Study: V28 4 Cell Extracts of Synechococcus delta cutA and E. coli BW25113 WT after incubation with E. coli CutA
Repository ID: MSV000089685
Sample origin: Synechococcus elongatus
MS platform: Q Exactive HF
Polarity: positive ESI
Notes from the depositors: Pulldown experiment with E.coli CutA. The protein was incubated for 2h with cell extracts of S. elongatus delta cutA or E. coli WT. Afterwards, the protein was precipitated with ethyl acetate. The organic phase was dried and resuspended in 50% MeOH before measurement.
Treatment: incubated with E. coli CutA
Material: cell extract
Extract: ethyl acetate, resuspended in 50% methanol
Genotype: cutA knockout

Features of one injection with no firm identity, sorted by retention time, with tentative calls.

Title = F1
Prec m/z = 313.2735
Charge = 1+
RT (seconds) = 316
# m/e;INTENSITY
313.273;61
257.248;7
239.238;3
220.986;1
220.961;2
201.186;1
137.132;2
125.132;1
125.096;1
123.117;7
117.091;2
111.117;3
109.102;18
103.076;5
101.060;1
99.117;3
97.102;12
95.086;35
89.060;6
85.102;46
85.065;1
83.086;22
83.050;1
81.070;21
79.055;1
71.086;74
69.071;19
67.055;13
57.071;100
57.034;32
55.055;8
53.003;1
A weak lead: MG 16:0, C19H38O4, [M+H-H2O]+. Confidence 0.59.
Peak assignments: 313.273 precursor | 257.248 C16H33O2+ (loss of C3H4O) | 123.117 C9H15+ | 109.102 C8H13+ | 103.076 C5H11O2+ | 97.102 C7H13+ | 95.086 C7H11+ | 85.102 C6H13+ | 83.086 C6H11+ | 81.070 C6H9+ | 71.086 C5H11+ | 69.071 C5H9+ | 67.055 C5H7+ | 57.071 C4H9+ | 57.034 C3H5O+ | 55.055 C4H7+

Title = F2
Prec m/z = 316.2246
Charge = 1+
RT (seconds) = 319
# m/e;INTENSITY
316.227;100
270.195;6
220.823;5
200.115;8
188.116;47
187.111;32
The ion is C18H31NNaO2+. Another ion of the same compound would help confirm this.

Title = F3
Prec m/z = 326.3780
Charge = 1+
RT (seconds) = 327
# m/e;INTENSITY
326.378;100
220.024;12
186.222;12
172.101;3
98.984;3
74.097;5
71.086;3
The ion is C22H48N+. Likely class: Organonitrogen compounds. Confidence 0.98.
Peak assignments: 326.378 precursor | 186.222 C12H28N+ | 74.097 C4H12N+ | 71.086 C5H11+

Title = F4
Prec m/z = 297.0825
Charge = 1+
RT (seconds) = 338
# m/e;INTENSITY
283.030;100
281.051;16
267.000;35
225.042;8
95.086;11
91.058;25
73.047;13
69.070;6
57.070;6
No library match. No formula scored well. By mass alone: 95.086 C7H11+, 69.070 C5H9+, 57.070 C4H9+.

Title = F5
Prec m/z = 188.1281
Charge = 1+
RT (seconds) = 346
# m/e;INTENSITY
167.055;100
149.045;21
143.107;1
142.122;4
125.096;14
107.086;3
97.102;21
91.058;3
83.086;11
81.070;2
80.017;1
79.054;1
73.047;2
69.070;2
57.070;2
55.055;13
The ion is C9H18NO3+. Some main peaks are unassigned, so the spectrum may be mixed.

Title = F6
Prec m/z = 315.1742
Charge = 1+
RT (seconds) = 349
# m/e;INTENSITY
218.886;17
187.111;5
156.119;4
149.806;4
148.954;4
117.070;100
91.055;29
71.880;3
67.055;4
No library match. Formula candidates: C23H23O+, score 0.83. Under C23H23O+: fragments: 187.111 C13H15O+, 117.070 C9H9+, 91.055 C7H7+.

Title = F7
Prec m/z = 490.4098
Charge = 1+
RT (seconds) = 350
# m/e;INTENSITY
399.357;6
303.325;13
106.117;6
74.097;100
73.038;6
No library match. Formula candidates: C27H56NO6+, score 0.45. By mass alone: 74.097 C4H12N+.

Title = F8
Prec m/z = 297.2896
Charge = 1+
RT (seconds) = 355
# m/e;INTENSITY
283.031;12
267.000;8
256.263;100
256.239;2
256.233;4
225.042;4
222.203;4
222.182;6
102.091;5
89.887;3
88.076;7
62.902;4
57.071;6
Tentative composition C18H37N2O+. Another ion of the same compound would help confirm this. Confidence 0.84.
Peak assignments: 256.263 C16H34NO+ (loss of C2H3N) | 102.091 C5H12NO+ | 88.076 C4H10NO+ | 57.071 C4H9+

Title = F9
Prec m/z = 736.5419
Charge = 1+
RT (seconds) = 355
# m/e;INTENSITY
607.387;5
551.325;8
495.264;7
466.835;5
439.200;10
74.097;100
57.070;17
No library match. No formula scored well. By mass alone: 74.097 C4H12N+, 57.070 C4H9+.

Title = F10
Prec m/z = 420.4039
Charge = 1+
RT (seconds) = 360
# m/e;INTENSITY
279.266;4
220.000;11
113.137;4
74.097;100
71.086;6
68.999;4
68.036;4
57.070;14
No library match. No formula scored well. By mass alone: 74.097 C4H12N+, 71.086 C5H11+, 57.070 C4H9+.

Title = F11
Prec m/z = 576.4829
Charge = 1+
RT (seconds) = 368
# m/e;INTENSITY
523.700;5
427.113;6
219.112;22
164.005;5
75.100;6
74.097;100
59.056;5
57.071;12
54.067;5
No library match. Formula candidates: C32H66NO7+, score 0.31. By mass alone: 74.097 C4H12N+.

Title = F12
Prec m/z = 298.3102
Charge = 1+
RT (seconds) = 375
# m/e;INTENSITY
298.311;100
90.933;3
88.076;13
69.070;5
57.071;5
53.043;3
C19H40NO+; most likely C19H39NO as [M+H]+. No structure assigned. Confidence 0.82.
Candidates for C19H39NO [M+H]+, with the chance of each: 7% nonadecanamide, CCCCCCCCCCCCCCCCCCC(N)=O | 4% 2-methyl-N-(13-methyltetradecyl)propanamide, CC(C)CCCCCCCCCCCCNC(=O)C(C)C | 89% not listed
Peak assignments: 298.311 precursor | 88.076 C4H10NO+ | 69.070 C5H9+ | 57.071 C4H9+

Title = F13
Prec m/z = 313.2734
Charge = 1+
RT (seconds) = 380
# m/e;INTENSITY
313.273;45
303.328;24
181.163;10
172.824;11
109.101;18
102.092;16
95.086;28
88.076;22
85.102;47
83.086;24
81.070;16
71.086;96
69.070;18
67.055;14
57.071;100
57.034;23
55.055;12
Likely the lipid MG 16:0 (C19H38O4, [M+H-H2O]+). Confidence 0.89.
Peak assignments: 313.273 precursor | 109.101 C8H13+ | 95.086 C7H11+ | 85.102 C6H13+ | 83.086 C6H11+ | 81.070 C6H9+ | 71.086 C5H11+ | 69.070 C5H9+ | 67.055 C5H7+ | 57.071 C4H9+ | 57.034 C3H5O+ | 55.055 C4H7+

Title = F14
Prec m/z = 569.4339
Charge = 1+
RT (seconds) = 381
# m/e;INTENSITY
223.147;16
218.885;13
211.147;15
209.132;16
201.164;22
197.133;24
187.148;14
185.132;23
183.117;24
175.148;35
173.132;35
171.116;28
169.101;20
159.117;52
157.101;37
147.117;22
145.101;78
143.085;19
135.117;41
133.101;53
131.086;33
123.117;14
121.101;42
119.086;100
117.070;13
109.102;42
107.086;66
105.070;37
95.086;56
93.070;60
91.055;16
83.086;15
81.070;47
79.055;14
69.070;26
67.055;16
Tentative composition C40H57O2+. A better scan would help confirm this. Confidence 0.64.
Candidates for C40H56O2 [M+H]+, with the chance of each: 23% Zeaxanthin, CC(C=CC=C(C)C=CC1=C(C)CC(O)CC1(C)C)=CC=CC=C(C)C=CC=C(C)C=CC1=C(C)CC(O)CC1(C)C | 77% not listed
Peak assignments: 209.132 C16H17+ | 201.164 C15H21+ | 197.133 C15H17+ | 187.148 C14H19+ | 183.117 C14H15+ | 175.148 C13H19+ | 173.132 C13H17+ | 171.116 C13H15+ | 169.101 C13H13+ | 159.117 C12H15+ | 157.101 C12H13+ | 147.117 C11H15+ | 145.101 C11H13+ | 143.085 C11H11+ | 135.117 C10H15+ | 133.101 C10H13+ | 131.086 C10H11+ | 123.117 C9H15+ | 121.101 C9H13+ | 119.086 C9H11+ | 117.070 C9H9+ | 109.102 C8H13+ | 107.086 C8H11+ | 105.070 C8H9+ | 95.086 C7H11+ | 93.070 C7H9+ | 91.055 C7H7+ | 83.086 C6H11+ | 81.070 C6H9+ | 79.055 C6H7+ | 69.070 C5H9+ | 67.055 C5H7+

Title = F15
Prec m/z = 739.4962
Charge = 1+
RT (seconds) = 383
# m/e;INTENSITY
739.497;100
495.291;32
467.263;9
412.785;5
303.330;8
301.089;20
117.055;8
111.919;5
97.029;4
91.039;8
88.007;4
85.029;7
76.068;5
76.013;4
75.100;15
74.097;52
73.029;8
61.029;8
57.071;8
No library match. No formula scored well. By mass alone: 117.055 C5H9O3+, 97.029 C5H5O2+, 91.039 C3H7O3+, 85.029 C4H5O2+, 74.097 C4H12N+.
